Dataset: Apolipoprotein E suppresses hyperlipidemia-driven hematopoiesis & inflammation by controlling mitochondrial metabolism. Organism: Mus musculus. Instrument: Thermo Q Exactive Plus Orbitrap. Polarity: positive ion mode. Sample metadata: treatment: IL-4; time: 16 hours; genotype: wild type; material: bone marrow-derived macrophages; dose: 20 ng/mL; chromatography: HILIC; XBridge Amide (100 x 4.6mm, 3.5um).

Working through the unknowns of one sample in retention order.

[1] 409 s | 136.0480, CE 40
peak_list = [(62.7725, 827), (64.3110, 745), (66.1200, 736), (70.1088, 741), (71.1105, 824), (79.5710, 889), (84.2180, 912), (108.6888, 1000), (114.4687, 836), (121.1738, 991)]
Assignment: Ion formula probably C4H7N3NaO+. Another ion of the same compound would help confirm this. Some main peaks are unassigned, so the spectrum may be mixed. The spectrum may be mixed.

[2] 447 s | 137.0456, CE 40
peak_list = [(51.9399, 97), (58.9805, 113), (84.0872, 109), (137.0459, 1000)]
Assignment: Ion formula probably C5H5N4O+.

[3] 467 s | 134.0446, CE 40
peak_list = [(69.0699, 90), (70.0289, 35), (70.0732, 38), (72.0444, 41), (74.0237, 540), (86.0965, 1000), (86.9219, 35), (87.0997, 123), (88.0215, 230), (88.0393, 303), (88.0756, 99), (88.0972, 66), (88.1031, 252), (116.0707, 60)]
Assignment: Composition C4H8NO4+; not identified further. Some main peaks are unassigned, so the spectrum may be mixed. The spectrum may be mixed.

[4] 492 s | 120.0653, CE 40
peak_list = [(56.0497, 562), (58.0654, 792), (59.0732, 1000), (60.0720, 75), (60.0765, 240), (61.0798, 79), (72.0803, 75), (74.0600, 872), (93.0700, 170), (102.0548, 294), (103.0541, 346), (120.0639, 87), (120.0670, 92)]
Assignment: Ion C4H10NO3+, likely [M+H]+ of C4H9NO3; structure open. Likely class: Carboxylic acids and derivatives. Confidence 0.89. The spectrum may be mixed.
Chance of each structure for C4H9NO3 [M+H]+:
- threonine, CC(O)C(N)C(=O)O: 35%
- N-Methylserine, CNC(CO)C(=O)O: 4%
- not listed: 61%
Peak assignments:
- 120.0670: C4H10NO3+ (precursor)
- 102.0548: C4H8NO2+ (loss of H2O)
- 74.0600: C3H8NO+ (loss of CH2O2)
- 58.0654: C3H8N+ (loss of CH2O3)
- 56.0497: C3H6N+ (loss of CH2O2 + H2O)

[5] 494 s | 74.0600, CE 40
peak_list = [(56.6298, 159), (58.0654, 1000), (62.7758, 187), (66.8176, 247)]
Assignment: Composition C3H8NO+; not identified further. Possibly formed in the source. The spectrum may be mixed.

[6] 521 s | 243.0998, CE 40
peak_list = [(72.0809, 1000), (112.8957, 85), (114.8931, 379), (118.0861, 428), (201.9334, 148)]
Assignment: Small ions: 118.0861 C5H12NO2+, 72.0809 C4H10N+. The spectrum may be mixed.

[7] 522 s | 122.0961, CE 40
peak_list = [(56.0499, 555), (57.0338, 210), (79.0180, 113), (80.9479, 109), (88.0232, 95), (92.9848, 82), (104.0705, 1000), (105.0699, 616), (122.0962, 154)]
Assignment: Composition C8H12N+; not identified further. The spectrum may be mixed.

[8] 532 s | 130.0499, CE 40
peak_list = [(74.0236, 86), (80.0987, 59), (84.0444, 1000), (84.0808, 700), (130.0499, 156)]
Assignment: Ion C5H8NO3+, likely [M+H]+ of C5H7NO3; structure open. Confidence 0.77. The spectrum may be mixed.
Chance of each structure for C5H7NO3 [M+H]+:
- Pyroglutamic acid, O=C1CCC(C(=O)O)N1: 27%
- not listed: 73%
Peak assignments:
- 130.0499: C5H8NO3+ (precursor)
- 84.0444: C4H6NO+ (loss of CH2O2)
- 74.0236: C2H4NO2+ (loss of C3H4O)

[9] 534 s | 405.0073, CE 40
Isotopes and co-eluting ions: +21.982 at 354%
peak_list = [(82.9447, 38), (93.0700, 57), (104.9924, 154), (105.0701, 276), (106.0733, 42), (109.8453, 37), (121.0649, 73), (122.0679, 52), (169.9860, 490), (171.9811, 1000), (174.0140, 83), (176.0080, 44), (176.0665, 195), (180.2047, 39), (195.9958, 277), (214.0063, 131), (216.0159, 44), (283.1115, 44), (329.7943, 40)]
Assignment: Small ions: 105.0701 C8H9+, 93.0700 C7H9+.

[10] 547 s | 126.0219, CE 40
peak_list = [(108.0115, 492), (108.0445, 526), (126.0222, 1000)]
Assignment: [M+H]+ of C2H7NO3S, probably Taurine, NCCS(=O)(=O)O.

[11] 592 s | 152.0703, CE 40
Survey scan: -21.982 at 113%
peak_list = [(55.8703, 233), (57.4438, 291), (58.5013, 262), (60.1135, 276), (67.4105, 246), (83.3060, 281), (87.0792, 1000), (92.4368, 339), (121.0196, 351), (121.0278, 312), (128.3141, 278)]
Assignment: Ion formula probably C8H10NO2+. Some main peaks are unassigned, so the spectrum may be mixed.

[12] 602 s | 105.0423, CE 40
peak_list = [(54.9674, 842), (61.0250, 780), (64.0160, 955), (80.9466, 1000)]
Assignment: Ion formula probably C4H6N2Na+. Some main peaks are unassigned, so the spectrum may be mixed. The spectrum may be mixed.

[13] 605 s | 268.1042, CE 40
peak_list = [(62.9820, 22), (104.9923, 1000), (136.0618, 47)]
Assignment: [M+H]+ of C10H13N5O4; probably Adenosine, Nc1ncnc2c1ncn2C1OC(CO)C(O)C1O or a near isomer. Confidence 0.80.
Chance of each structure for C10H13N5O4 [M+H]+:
- Adenosine, Nc1ncnc2c1ncn2C1OC(CO)C(O)C1O: 36%
- not listed: 64%
Peak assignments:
- 136.0618: C5H6N5+

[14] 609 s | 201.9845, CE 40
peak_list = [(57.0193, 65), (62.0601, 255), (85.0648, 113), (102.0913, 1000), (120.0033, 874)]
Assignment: Ion formula probably C3H8NO5S2+. Some main peaks are unassigned, so the spectrum may be mixed.

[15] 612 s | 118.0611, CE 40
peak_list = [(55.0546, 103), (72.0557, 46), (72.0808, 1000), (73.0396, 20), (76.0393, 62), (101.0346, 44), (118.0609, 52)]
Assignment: Ion C3H8N3O2+, likely [M+H]+ of C3H7N3O2; structure open. Some main peaks are unassigned, so the spectrum may be mixed. The spectrum may be mixed.
